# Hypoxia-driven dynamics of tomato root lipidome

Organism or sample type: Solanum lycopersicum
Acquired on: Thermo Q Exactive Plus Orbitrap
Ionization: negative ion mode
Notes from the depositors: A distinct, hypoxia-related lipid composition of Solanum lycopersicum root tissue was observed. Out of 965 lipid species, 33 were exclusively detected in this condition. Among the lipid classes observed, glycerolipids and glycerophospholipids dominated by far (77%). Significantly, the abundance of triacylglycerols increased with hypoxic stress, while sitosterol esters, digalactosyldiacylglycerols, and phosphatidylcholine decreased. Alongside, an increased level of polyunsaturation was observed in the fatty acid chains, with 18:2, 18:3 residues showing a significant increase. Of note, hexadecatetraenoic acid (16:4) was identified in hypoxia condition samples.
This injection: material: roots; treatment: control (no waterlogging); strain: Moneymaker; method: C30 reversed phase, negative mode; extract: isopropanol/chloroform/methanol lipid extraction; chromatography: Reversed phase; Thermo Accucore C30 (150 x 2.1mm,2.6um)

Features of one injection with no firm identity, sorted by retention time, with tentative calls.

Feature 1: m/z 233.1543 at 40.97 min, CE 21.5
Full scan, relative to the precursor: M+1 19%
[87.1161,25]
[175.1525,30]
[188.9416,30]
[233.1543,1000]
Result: Ion formula probably C15H21O2-. This scan alone may not settle the call.

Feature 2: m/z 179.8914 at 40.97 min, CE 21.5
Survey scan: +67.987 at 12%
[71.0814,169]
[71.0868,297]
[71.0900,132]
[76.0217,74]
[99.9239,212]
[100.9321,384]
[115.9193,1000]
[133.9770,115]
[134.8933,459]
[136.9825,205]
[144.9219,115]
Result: Reads as inorganic or metal-containing ion.

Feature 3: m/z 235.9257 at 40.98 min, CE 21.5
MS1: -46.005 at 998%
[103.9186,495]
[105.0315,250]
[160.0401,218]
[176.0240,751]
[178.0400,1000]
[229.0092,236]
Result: Reads as inorganic or metal-containing ion. This scan alone may not settle the call.

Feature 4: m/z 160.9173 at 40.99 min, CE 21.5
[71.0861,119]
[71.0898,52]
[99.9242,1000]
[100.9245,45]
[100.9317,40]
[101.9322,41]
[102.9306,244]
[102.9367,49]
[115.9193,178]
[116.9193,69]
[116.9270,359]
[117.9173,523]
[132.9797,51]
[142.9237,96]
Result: Reads as inorganic or metal-containing ion. The spectrum may be mixed.

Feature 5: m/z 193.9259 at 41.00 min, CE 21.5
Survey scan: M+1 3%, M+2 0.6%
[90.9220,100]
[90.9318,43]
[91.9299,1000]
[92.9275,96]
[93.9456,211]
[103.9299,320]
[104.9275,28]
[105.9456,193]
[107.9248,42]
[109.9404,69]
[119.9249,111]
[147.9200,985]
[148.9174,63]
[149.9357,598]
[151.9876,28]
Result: Reads as inorganic or metal-containing ion.

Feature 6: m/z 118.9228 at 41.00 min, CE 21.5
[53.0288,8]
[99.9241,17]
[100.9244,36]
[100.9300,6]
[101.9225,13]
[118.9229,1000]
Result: Reads as inorganic or metal-containing ion.

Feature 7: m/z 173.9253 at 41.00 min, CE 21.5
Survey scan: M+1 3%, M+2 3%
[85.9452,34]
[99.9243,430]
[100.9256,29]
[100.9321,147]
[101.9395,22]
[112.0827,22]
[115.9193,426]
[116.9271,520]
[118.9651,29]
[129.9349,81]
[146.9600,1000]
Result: Reads as inorganic or metal-containing ion.
